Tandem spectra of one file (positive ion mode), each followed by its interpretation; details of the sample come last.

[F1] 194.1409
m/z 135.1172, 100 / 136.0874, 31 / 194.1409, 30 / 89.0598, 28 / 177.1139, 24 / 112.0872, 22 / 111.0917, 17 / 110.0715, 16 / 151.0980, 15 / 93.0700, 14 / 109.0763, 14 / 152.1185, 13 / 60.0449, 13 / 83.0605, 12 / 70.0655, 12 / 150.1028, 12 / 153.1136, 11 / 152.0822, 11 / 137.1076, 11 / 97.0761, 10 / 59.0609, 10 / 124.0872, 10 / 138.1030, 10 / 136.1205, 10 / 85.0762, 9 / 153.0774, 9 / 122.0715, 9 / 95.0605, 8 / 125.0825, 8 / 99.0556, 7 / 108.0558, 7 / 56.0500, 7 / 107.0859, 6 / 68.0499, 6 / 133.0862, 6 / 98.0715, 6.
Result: Tentative composition C9H16N5+. This spectrum alone may not be enough to confirm it. Estimated probability 0.69. RT = 8.0 min.
Fragment ions: 56.0500: C3H6N+ (C6H10N4 lost) | 59.0609: C2H7N2+ (C7H9N3 lost) | 68.0499: C4H6N+ (C5H10N4 lost) | 70.0655: C4H8N+ (C5H8N4 lost) | 83.0605: C4H7N2+ (C5H9N3 lost) | 85.0762: C4H9N2+ (C5H7N3 lost) | 95.0605: C5H7N2+ (C4H9N3 lost) | 97.0761: C5H9N2+ (C4H7N3 lost) | 98.0715: C4H8N3+ (C5H8N2 lost) | 108.0558: C5H6N3+ (C4H10N2 lost) | 109.0763: C6H9N2+ (C3H7N3 lost) | 110.0715: C5H8N3+ (C4H8N2 lost) | 111.0917: C6H11N2+ (C3H5N3 lost) | 112.0872: C5H10N3+ (C4H6N2 lost) | 122.0715: C6H8N3+ (C3H8N2 lost) | 124.0872: C6H10N3+ (C3H6N2 lost) | 125.0825: C5H9N4+ (C4H7N lost) | 136.0874: C7H10N3+ (C2H6N2 lost) | 137.1076: C8H13N2+ (CH3N3 lost) | 138.1030: C7H12N3+ (C2H4N2 lost) | 150.1028: C8H12N3+ (CH4N2 lost) | 151.0980: C7H11N4+ (C2H5N lost) | 152.1185: C8H14N3+ (CH2N2 lost) | 153.1136: C7H13N4+ (C2H3N lost) | 194.1409: C9H16N5+ (precursor)

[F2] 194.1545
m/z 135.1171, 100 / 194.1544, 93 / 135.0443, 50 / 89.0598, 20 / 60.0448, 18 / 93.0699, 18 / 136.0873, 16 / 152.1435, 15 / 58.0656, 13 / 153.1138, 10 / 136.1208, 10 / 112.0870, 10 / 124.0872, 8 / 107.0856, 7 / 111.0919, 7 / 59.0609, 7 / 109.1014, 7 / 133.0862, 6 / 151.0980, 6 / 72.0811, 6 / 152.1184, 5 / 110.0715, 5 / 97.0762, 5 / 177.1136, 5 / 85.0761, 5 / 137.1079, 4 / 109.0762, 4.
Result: C12H20NO+; most likely C12H19NO as [M+H]+. No structure assigned. A better scan would help confirm this. Estimated probability 0.79. RT = 8.2 min.
Fragment ions: 58.0656: C3H8N+ (C9H12O lost) | 60.0448: C2H6NO+ (C10H14 lost) | 72.0811: C4H10N+ (C8H10O lost) | 93.0699: C7H9+ (C5H11NO lost) | 107.0856: C8H11+ (C4H9NO lost) | 109.1014: C8H13+ (C4H7NO lost) | 135.1171: C10H15+ (C2H5NO lost) | 152.1435: C10H18N+ (C2H2O lost) | 194.1544: C12H20NO+ (precursor)

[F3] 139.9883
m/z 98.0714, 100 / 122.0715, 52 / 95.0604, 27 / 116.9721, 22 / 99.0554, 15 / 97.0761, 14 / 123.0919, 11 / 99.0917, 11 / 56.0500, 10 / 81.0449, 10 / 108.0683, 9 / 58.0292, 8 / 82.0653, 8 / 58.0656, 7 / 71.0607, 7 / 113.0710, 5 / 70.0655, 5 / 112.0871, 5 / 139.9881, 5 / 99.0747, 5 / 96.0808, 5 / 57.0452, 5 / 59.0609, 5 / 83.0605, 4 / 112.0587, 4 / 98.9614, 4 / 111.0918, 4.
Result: Not annotated. RT = 8.1 min

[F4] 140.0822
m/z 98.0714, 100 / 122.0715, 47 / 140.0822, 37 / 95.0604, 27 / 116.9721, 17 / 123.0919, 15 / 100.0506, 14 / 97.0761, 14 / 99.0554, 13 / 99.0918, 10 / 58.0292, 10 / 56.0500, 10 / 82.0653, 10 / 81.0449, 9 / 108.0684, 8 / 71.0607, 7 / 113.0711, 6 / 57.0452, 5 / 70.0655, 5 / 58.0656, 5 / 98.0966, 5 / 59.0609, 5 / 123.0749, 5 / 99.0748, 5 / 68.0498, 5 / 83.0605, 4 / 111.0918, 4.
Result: C6H10N3O+; most likely C6H9N3O as [M+H]+. No structure assigned. Estimated probability 0.85. RT = 8.0 min.
Fragment ions: 56.0500: C3H6N+ (C3H4N2O lost) | 57.0452: C2H5N2+ (C4H5NO lost) | 58.0292: C2H4NO+ (C4H6N2 lost) | 58.0656: C3H8N+ (C3H2N2O lost) | 59.0609: C2H7N2+ (C4H3NO lost) | 68.0498: C4H6N+ (C2H4N2O lost) | 70.0655: C4H8N+ (C2H2N2O lost) | 71.0607: C3H7N2+ (C3H3NO lost) | 81.0449: C4H5N2+ (C2H5NO lost) | 82.0653: C5H8N+ (CH2N2O lost) | 83.0605: C4H7N2+ (C2H3NO lost) | 95.0604: C5H7N2+ (CH3NO lost) | 97.0761: C5H9N2+ (HNCO lost) | 98.0714: C4H8N3+ (C2H2O lost) | 99.0554: C4H7N2O+ (C2H3N lost) | 100.0506: C3H6N3O+ (C3H4 lost) | 113.0711: C5H9N2O+ (HCN lost) | 122.0715: C6H8N3+ (H2O lost) | 140.0822: C6H10N3O+ (precursor)

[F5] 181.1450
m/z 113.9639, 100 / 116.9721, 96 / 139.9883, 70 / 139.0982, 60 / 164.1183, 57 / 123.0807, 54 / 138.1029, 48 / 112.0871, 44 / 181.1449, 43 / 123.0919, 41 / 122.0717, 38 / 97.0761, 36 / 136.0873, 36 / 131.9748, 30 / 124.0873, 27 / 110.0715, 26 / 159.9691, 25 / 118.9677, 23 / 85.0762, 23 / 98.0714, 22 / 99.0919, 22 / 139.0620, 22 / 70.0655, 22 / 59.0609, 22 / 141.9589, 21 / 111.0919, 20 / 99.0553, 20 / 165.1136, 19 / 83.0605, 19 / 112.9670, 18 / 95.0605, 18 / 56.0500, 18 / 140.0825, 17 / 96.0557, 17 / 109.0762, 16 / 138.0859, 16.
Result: The ion is C9H17N4+. This ion alone may not settle the call. Estimated probability 0.95. RT = 8.1 min.
Fragment ions: 56.0500: C3H6N+ (C6H11N3 lost) | 59.0609: C2H7N2+ (C7H10N2 lost) | 70.0655: C4H8N+ (C5H9N3 lost) | 83.0605: C4H7N2+ (C5H10N2 lost) | 85.0762: C4H9N2+ (C5H8N2 lost) | 95.0605: C5H7N2+ (C4H10N2 lost) | 96.0557: C4H6N3+ (C5H11N lost) | 97.0761: C5H9N2+ (C4H8N2 lost) | 98.0714: C4H8N3+ (C5H9N lost) | 99.0919: C5H11N2+ (C4H6N2 lost) | 109.0762: C6H9N2+ (C3H8N2 lost) | 110.0715: C5H8N3+ (C4H9N lost) | 111.0919: C6H11N2+ (C3H6N2 lost) | 112.0871: C5H10N3+ (C4H7N lost) | 122.0717: C6H8N3+ (C3H9N lost) | 123.0919: C7H11N2+ (C2H6N2 lost) | 124.0873: C6H10N3+ (C3H7N lost) | 136.0873: C7H10N3+ (C2H7N lost) | 138.1029: C7H12N3+ (C2H5N lost) | 139.0982: C6H11N4+ (C3H6 lost) | 164.1183: C9H14N3+ (NH3 lost) | 165.1136: C8H13N4+ (CH4 lost) | 181.1449: C9H17N4+ (precursor)

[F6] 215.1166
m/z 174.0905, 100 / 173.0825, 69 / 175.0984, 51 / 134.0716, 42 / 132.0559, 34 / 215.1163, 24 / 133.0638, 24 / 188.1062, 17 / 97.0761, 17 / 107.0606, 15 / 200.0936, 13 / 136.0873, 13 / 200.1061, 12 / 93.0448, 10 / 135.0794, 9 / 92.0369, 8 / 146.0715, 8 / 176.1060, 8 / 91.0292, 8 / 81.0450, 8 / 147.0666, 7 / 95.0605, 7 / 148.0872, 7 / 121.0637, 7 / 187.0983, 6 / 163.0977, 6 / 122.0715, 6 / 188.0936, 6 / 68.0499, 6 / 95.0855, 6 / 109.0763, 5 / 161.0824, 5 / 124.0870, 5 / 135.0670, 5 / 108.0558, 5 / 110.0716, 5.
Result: Neutral losses: HCN to 188.1062. By mass alone: 173.0825 C9H9N4+, 148.0872 C8H10N3+, 147.0666 C7H7N4+, 146.0715 C8H8N3+, 109.0763 C6H9N2+, 107.0606 C6H7N2+, 97.0761 C5H9N2+, 95.0855 C7H11+, 95.0605 C5H7N2+, 93.0448 C5H5N2+, 91.0292 C5H3N2+, 81.0450 C4H5N2+, 68.0499 C4H6N+. RT = 8.0 min

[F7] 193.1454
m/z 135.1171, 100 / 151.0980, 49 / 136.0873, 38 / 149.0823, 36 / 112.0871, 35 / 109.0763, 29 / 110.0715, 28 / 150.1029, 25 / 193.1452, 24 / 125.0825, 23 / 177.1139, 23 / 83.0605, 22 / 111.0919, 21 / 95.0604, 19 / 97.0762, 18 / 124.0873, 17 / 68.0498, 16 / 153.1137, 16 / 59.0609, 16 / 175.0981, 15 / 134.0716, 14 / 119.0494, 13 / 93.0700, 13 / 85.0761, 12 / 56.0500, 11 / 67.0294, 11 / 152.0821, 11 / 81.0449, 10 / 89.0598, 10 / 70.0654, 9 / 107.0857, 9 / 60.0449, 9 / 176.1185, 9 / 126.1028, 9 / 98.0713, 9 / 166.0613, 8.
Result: Tentative composition C10H17N4+. This spectrum alone may not be enough to confirm it. Estimated probability 0.67. RT = 8.0 min.
Fragment ions: 56.0500: C3H6N+ (C7H11N3 lost) | 59.0609: C2H7N2+ (C8H10N2 lost) | 67.0294: C3H3N2+ (C7H14N2 lost) | 68.0498: C4H6N+ (C6H11N3 lost) | 70.0654: C4H8N+ (C6H9N3 lost) | 81.0449: C4H5N2+ (C6H12N2 lost) | 83.0605: C4H7N2+ (C6H10N2 lost) | 85.0761: C4H9N2+ (C6H8N2 lost) | 93.0700: C7H9+ (C3H8N4 lost) | 95.0604: C5H7N2+ (C5H10N2 lost) | 97.0762: C5H9N2+ (C5H8N2 lost) | 98.0713: C4H8N3+ (C6H9N lost) | 107.0857: C8H11+ (C2H6N4 lost) | 109.0763: C6H9N2+ (C4H8N2 lost) | 110.0715: C5H8N3+ (C5H9N lost) | 111.0919: C6H11N2+ (C4H6N2 lost) | 112.0871: C5H10N3+ (C5H7N lost) | 124.0873: C6H10N3+ (C4H7N lost) | 125.0825: C5H9N4+ (C5H8 lost) | 126.1028: C6H12N3+ (C4H5N lost) | 134.0716: C7H8N3+ (C3H9N lost) | 136.0873: C7H10N3+ (C3H7N lost) | 149.0823: C7H9N4+ (C3H8 lost) | 150.1029: C8H12N3+ (C2H5N lost) | 151.0980: C7H11N4+ (C3H6 lost) | 153.1137: C7H13N4+ (C3H4 lost) | 176.1185: C10H14N3+ (NH3 lost) | 193.1452: C10H17N4+ (precursor)

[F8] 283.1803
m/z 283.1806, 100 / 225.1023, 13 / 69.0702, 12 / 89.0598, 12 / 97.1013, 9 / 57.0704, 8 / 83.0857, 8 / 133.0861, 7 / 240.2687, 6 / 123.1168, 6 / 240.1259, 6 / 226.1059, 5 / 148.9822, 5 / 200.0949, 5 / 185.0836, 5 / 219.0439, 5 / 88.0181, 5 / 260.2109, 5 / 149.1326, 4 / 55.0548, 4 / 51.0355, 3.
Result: Tentative composition C18H23N2O+. A better scan would help confirm this. Estimated probability 0.69. RT = 8.2 min.
Fragment ions: 55.0548: C4H7+ | 57.0704: C4H9+ | 69.0702: C5H9+ | 83.0857: C6H11+ | 97.1013: C7H13+ (C11H10N2O lost) | 123.1168: C9H15+ (C9H8N2O lost) | 149.1326: C11H17+ (C7H6N2O lost) | 185.0836: C12H11NO+• | 200.0949: C12H12N2O+• | 225.1023: C14H13N2O+ (C4H10 lost) | 240.1259: C15H16N2O+• | 283.1806: C18H23N2O+ (precursor)

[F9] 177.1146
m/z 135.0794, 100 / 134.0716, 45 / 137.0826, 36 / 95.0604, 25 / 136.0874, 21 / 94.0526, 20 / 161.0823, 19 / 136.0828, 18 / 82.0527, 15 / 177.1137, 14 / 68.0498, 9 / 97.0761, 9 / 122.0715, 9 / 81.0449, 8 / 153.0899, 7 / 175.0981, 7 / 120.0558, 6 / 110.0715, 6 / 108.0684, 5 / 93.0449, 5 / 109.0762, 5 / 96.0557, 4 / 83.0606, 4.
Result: By mass alone: 161.0823 C8H9N4+, 137.0826 C6H9N4+, 136.0874 C7H10N3+, 134.0716 C7H8N3+, 122.0715 C6H8N3+, 120.0558 C6H6N3+, 110.0715 C5H8N3+, 97.0761 C5H9N2+, 95.0604 C5H7N2+, 81.0449 C4H5N2+, 68.0498 C4H6N+. RT = 7.9 min

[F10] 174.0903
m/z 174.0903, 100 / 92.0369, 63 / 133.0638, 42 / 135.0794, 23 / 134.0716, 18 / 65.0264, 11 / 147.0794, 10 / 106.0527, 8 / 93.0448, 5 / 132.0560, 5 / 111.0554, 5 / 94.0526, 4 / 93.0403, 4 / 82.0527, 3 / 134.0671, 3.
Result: Neutral losses: HCN to 147.0794. By mass alone: 134.0716 C7H8N3+, 132.0560 C7H6N3+. RT = 7.9 min

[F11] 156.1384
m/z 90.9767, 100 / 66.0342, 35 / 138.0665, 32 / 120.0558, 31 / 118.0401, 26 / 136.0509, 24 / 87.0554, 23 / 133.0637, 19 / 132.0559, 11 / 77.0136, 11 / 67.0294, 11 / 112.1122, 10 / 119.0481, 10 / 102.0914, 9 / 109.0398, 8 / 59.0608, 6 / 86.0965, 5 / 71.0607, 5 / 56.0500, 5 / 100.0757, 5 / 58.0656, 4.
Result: Tentative composition C9H18NO+. Much of the strong signal is not assigned to this ion. RT = 8.2 min

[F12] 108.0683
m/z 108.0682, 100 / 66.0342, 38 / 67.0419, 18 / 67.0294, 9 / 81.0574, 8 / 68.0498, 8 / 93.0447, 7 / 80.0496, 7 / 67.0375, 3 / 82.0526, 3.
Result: Neutral losses: HCN to 81.0574. By mass alone: 93.0447 C5H5N2+, 80.0496 C5H6N+, 68.0498 C4H6N+, 67.0294 C3H3N2+, 66.0342 C4H4N+. RT = 7.9 min

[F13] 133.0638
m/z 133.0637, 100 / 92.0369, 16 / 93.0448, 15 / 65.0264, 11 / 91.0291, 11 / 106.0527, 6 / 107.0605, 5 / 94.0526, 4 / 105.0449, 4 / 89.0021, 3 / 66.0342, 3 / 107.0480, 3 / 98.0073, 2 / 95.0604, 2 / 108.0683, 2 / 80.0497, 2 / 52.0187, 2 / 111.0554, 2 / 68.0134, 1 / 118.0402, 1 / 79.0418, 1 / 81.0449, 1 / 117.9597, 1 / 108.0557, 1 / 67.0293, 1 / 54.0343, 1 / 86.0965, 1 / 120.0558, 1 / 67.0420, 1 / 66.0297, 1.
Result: Neutral losses: HCN to 106.0527. By mass alone: 118.0402 C6H4N3+, 105.0449 C6H5N2+, 93.0448 C5H5N2+, 91.0291 C5H3N2+, 86.0965 C5H12N+, 67.0293 C3H3N2+, 66.0342 C4H4N+. RT = 7.9 min

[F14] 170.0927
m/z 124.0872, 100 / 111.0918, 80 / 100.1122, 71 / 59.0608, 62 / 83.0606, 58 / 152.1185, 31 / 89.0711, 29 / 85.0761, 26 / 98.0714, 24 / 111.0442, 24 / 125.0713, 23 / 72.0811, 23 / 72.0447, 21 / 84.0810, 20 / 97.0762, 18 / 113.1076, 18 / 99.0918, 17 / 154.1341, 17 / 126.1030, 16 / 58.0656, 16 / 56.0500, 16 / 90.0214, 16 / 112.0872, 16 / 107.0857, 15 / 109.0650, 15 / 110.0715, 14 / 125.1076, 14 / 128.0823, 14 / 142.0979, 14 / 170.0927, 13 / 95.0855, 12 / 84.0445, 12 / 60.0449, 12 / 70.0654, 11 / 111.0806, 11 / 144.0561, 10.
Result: C7H12N3O2+; most likely C7H11N3O2 as [M+H]+. No structure assigned. Estimated probability 0.80. RT = 8.2 min.
Fragment ions: 56.0500: C3H6N+ (C4H6N2O2 lost) | 58.0656: C3H8N+ (C4H4N2O2 lost) | 59.0608: C2H7N2+ (C5H5NO2 lost) | 60.0449: C2H6NO+ (C5H6N2O lost) | 70.0654: C4H8N+ (C3H4N2O2 lost) | 72.0447: C3H6NO+ (C4H6N2O lost) | 72.0811: C4H10N+ (C3H2N2O2 lost) | 83.0606: C4H7N2+ (C3H5NO2 lost) | 84.0445: C4H6NO+ (C3H6N2O lost) | 84.0810: C5H10N+ (C2H2N2O2 lost) | 85.0761: C4H9N2+ (C3H3NO2 lost) | 89.0711: C3H9N2O+ (C4H3NO lost) | 97.0762: C5H9N2+ (C2H3NO2 lost) | 98.0714: C4H8N3+ (C3H4O2 lost) | 99.0918: C5H11N2+ (C2HNO2 lost) | 110.0715: C5H8N3+ (C2H4O2 lost) | 111.0442: C6H7O2+ (CH5N3 lost) | 111.0918: C6H11N2+ (CHNO2 lost) | 112.0872: C5H10N3+ (C2H2O2 lost) | 124.0872: C6H10N3+ (CH2O2 lost) | 125.0713: C6H9N2O+ (CH3NO lost) | 126.1030: C6H12N3+ (CO2 lost) | 128.0823: C5H10N3O+ (C2H2O lost) | 142.0979: C6H12N3O+ (CO lost) | 170.0927: C7H12N3O2+ (precursor)
Candidates, with the chance of each: 1-Methyl-L-histidine, Cn1cnc(CC(N)C(=O)O)c1 as [M+H]+: 6% | 3-methylhistidine, C[n+]1c[nH]cc1CC(N)C(=O)O as [M+H]+: 6% | 2-(1H-imidazol-5-ylmethylamino)propanoic acid, CC(NCc1cnc[nH]1)C(=O)O as [M+H]+: 4% | something else: 84%

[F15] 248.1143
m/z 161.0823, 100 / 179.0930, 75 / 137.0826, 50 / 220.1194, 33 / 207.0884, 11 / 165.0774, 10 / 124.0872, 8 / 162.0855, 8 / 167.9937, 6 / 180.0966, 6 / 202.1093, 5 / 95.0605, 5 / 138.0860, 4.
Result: Tentative composition C11H14N5O2+. Estimated probability 0.61. RT = 8.1 min.
Fragment ions: 95.0605: C5H7N2+ (C6H7N3O2 lost) | 124.0872: C6H10N3+ (C5H4N2O2 lost) | 137.0826: C6H9N4+ (C5H5NO2 lost) | 161.0823: C8H9N4+ (C3H5NO2 lost) | 165.0774: C7H9N4O+ (C4H5NO lost) | 179.0930: C8H11N4O+ (C3H3NO lost) | 202.1093: C10H12N5+ (CH2O2 lost) | 207.0884: C9H11N4O2+ (C2H3N lost) | 220.1194: C10H14N5O+ (CO lost)

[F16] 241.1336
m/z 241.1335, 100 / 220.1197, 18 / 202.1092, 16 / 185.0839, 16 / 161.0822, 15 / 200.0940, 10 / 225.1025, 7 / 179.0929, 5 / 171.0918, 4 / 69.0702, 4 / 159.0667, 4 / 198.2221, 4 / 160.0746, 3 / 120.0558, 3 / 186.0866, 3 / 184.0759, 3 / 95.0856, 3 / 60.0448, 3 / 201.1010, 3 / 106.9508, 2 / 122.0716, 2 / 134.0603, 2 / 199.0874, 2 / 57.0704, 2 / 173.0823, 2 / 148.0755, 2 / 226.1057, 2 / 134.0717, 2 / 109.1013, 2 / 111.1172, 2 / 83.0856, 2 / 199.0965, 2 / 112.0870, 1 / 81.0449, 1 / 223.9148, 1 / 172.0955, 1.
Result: Neutral losses: C3H6 to 199.0874. By mass alone: 173.0823 C9H9N4+, 171.0918 C11H11N2+, 109.1013 C8H13+, 95.0856 C7H11+, 83.0856 C6H11+, 81.0449 C4H5N2+, 69.0702 C5H9+, 60.0448 C2H6NO+, 57.0704 C4H9+. RT = 8.2 min

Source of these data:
Instrument: Q Exactive
Sample: run type: blank
Project: IBD Stool Samples Metabolomics
